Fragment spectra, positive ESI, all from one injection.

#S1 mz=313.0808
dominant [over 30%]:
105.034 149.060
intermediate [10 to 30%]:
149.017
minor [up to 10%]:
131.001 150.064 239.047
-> Formula candidates: C14H14N2NaO5+, score 0.09. Eluted at 376 s.

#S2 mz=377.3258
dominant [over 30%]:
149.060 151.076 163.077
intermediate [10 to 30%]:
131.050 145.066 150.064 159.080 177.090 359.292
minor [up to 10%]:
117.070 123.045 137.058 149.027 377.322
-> The ion is C24H42NO2+. Likely class: Carboxylic acids and derivatives. What was isolated is the M+1 isotope of that ion. Confidence 0.93. Eluted at 426 s.

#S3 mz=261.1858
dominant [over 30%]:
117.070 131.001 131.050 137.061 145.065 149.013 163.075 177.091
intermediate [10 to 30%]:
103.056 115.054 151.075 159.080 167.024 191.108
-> Tentatively Paradol, CCCCCCCC(=O)CCc1ccc(O)c(OC)c1 (C17H26O3, [M+H-H2O]+). Confidence 0.66. Eluted at 329 s.
Fragment ions: 115.054 = C9H7+; 117.070 = C9H9+; 131.050 = C9H7O+; 137.061 = C8H9O2+; 145.065 = C10H9O+; 159.080 = C11H11O+; 163.075 = C10H11O2+ (loss of C7H14); 177.091 = C11H13O2+ (loss of C6H12); 191.108 = C12H15O2+ (loss of C5H10)
Candidates for C17H26O3 [M+H-H2O]+, with the chance of each: Paradol, CCCCCCCC(=O)CCc1ccc(O)c(OC)c1, p=66%; other, p=34%

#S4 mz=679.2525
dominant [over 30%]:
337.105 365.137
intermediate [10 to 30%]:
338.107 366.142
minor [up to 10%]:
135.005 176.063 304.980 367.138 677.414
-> Formula candidates: C35H39N2O12+, score 0.08. Eluted at 718 s.

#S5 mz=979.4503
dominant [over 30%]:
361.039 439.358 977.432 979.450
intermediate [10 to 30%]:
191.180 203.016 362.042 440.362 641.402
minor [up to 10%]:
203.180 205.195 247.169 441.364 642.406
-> [M+Na]+ of C47H72O20; probably Betavulgaroside III, CC1(C)CCC2(C(=O)OC3OC(CO)C(O)C(O)C3O)CCC3(C)C(=CCC4C5(C)CCC(OC6OC(C(=O)O)C(O)C(OC(OCC(=O)O)C(O)C(=O)O)C6O)C(C)(C)C5CCC43C)C2C1 or a near isomer. Confidence 0.75. Eluted at 328 s.
Fragment ions: 191.180 = C14H23+; 203.016 = C5H8NaO7+; 203.180 = C15H23+; 205.195 = C15H25+; 361.039 = C11H14NaO12+; 641.402 = C36H58NaO8+; 979.450 = C47H72NaO20+ precursor
Candidates for C47H72O20 [M+Na]+, with the chance of each: Betavulgaroside III, CC1(C)CCC2(C(=O)OC3OC(CO)C(O)C(O)C3O)CCC3(C)C(=CCC4C5(C)CCC(OC6OC(C(=O)O)C(O)C(OC(OCC(=O)O)C(O)C(=O)O)C6O)C(C)(C)C5CCC43C)C2C1, p=75%; other, p=25%

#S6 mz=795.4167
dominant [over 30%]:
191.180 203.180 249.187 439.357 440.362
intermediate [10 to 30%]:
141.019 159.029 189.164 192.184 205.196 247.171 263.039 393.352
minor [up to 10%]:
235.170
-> [M+H]+ of C41H62O15; a weak lead is Betavulgaroside IV, CC1(C)CCC2(C(=O)O)CCC3(C)C(=CCC4C5(C)CCC(OC6OC(C(=O)O)C(O)C(OC(OCC(=O)O)C(O)C(=O)O)C6O)C(C)(C)C5CCC43C)C2C1 or something close to it. Confidence 0.69. Eluted at 328 s.
Fragment ions: 141.019 = C6H5O4+; 159.029 = C6H7O5+; 189.164 = C14H21+; 191.180 = C14H23+; 203.180 = C15H23+; 205.196 = C15H25+; 235.170 = C15H23O2+; 247.171 = C16H23O2+; 249.187 = C16H25O2+; 393.352 = C29H45+; 439.357 = C30H47O2+
Candidates for C41H62O15 [M+H]+, with the chance of each: Betavulgaroside IV, CC1(C)CCC2(C(=O)O)CCC3(C)C(=CCC4C5(C)CCC(OC6OC(C(=O)O)C(O)C(OC(OCC(=O)O)C(O)C(=O)O)C6O)C(C)(C)C5CCC43C)C2C1, p=69%; other, p=31%

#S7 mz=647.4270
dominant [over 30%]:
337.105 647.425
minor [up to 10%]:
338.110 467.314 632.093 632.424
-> Formula candidates: C32H65NaO9P+, score 0.28. Eluted at 691 s.

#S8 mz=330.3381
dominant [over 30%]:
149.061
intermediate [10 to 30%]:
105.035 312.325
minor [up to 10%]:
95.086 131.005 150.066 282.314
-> Likely formula C20H40O2 ([M+NH4]+, ion C20H44NO2+). Eluted at 451 s.

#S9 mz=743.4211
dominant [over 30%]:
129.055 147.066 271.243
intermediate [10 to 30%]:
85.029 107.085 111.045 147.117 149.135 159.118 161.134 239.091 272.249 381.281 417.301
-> Likely formula C38H62O14 ([M+H]+, ion C38H63O14+). Confidence 0.76. Eluted at 341 s.
Fragment ions: 85.029 = C4H5O2+; 111.045 = C6H7O2+; 129.055 = C6H9O3+; 147.066 = C6H11O4+; 147.117 = C11H15+; 159.118 = C12H15+; 161.134 = C12H17+; 271.243 = C20H31+; 381.281 = C26H37O2+; 417.301 = C26H41O4+

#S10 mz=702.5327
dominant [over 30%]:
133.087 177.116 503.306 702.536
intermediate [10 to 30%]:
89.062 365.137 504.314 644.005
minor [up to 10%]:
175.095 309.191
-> Tentative composition C35H76NO12+. Confidence 0.63. Eluted at 484 s.
Fragment ions: 133.087 = C6H13O3+; 177.116 = C11H15NO+•; 309.191 = C14H29O7+; 503.306 = C22H47O12+; 702.536 = C35H76NO12+ precursor

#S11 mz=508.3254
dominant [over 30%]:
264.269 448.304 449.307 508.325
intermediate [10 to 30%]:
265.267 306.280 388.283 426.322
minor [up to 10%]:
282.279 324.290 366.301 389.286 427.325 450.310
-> [M+Na]+ of C26H47NO7; a weak lead is [(2S,3S,4R)-2-acetamido-3,4-diacetyloxyoctadecyl] acetate, CCCCCCCCCCCCCCC(OC(C)=O)C(OC(C)=O)C(COC(C)=O)NC(C)=O or something close to it. Confidence 0.50. Eluted at 532 s.
Fragment ions: 264.269 = C18H34N+; 282.279 = C18H36NO+; 306.280 = C20H36NO+; 388.283 = C22H39NNaO3+; 448.304 = C24H43NNaO5+ (loss of C2H4O2); 508.325 = C26H47NNaO7+ precursor
Candidates for C26H47NO7 [M+Na]+, with the chance of each: [(2S,3S,4R)-2-acetamido-3,4-diacetyloxyoctadecyl] acetate, CCCCCCCCCCCCCCC(OC(C)=O)C(OC(C)=O)C(COC(C)=O)NC(C)=O, p=33%; CC(=O)NC(COC(C)=O)C(OC(C)=O)C(CCCCCCCCCCCC(C)C)OC(C)=O (in silico), p=7%; [(2R,3R,6S)-2-acetamido-3,6-diacetyloxyoctadecyl] acetate, CCCCCCCCCCCCC(CCC(OC(C)=O)C(COC(C)=O)NC(C)=O)OC(C)=O, p=5%; other, p=55%

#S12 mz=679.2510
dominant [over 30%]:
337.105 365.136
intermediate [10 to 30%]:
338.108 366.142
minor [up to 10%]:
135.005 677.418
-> Formula candidates: C35H39N2O12+, score 0.11. Eluted at 754 s.

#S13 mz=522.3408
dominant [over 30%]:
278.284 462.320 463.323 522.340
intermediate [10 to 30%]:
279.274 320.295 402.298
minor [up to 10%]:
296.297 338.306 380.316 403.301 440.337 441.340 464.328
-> Likely formula C27H49NO7 ([M+Na]+, ion C27H49NNaO7+). Confidence 0.89. Eluted at 550 s.
Fragment ions: 296.297 = C19H38NO+; 402.298 = C23H41NNaO3+; 462.320 = C25H45NNaO5+ (loss of C2H4O2); 522.340 = C27H49NNaO7+ precursor
Candidates for C27H49NO7 [M+Na]+, with the chance of each: CCCCCCCCCCCCCCCC(OC(C)=O)C(OC(C)=O)C(COC(C)=O)NC(C)=O (in silico), p=14%; CCCCCCCCCCCCCCCC(OC(C)=O)C(COC(C)=O)(COC(C)=O)NC(C)=O (in silico), p=4%; other, p=82%

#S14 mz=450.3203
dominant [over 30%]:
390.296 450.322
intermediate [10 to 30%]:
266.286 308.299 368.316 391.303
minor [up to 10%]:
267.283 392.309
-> The ion is C24H45NNaO5+. This ion alone may not settle the call. Eluted at 539 s.

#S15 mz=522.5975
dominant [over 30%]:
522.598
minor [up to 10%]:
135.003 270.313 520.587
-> Tentative composition C36H76N+. Eluted at 771 s.

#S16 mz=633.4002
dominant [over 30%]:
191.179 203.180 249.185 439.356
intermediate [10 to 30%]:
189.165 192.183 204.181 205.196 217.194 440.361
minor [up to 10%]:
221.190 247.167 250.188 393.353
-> [M+H]+ of C36H56O9; probably Calenduloside E, CC1(C)CCC2(C(=O)O)CCC3(C)C(=CCC4C5(C)CCC(OC6OC(C(=O)O)C(O)C(O)C6O)C(C)(C)C5CCC43C)C2C1 or a near isomer. Likely class: Prenol lipids. Confidence 0.79. Eluted at 325 s.
Fragment ions: 189.165 = C14H21+; 191.179 = C14H23+; 203.180 = C15H23+; 205.196 = C15H25+; 221.190 = C15H25O+; 249.185 = C16H25O2+; 393.353 = C29H45+
Candidates for C36H56O9 [M+H]+, with the chance of each: Calenduloside E, CC1(C)CCC2(C(=O)O)CCC3(C)C(=CCC4C5(C)CCC(OC6OC(C(=O)O)C(O)C(O)C6O)C(C)(C)C5CCC43C)C2C1, p=79%; CC1CCC2(C(=O)O)CCC3(C)C(=CCC4C5(C)CCC(OC(=O)C(O)C(O)C(O)C(O)C=O)C(C)(C)C5CCC43C)C2C1C, p=4%; other, p=17%

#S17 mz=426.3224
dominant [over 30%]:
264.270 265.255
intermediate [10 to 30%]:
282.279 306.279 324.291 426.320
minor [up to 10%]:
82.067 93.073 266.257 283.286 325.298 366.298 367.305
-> Tentative composition C24H44NO5+. Confidence 0.68. Eluted at 533 s.
Fragment ions: 264.270 = C18H34N+; 282.279 = C18H36NO+; 306.279 = C20H36NO+; 324.291 = C20H38NO2+; 426.320 = C24H44NO5+ precursor
Candidates, with the chance of each: N,O,O-Triacetylsphingosine, CCCCCCCCCCCCCC=CC(OC(C)=O)C(COC(C)=O)NC(C)=O as [M+H]+, p=12%; CC(=O)NC(COC(C)=O)C(O)C(CCCCCCCCCCCC(C)C)OC(C)=O as [M+H-H2O]+, p=4%; other, p=84%

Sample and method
Source given for the study: food fermentation metagenome
Mass spectrometer: maXis
Preparation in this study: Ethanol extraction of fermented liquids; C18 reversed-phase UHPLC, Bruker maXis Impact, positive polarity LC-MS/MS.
This injection: extract: ethanol; method: C18 RP-UHPLC, positive mode, maXis Impact
Data set: GFOP - Food - Plate3 fermentedLQ
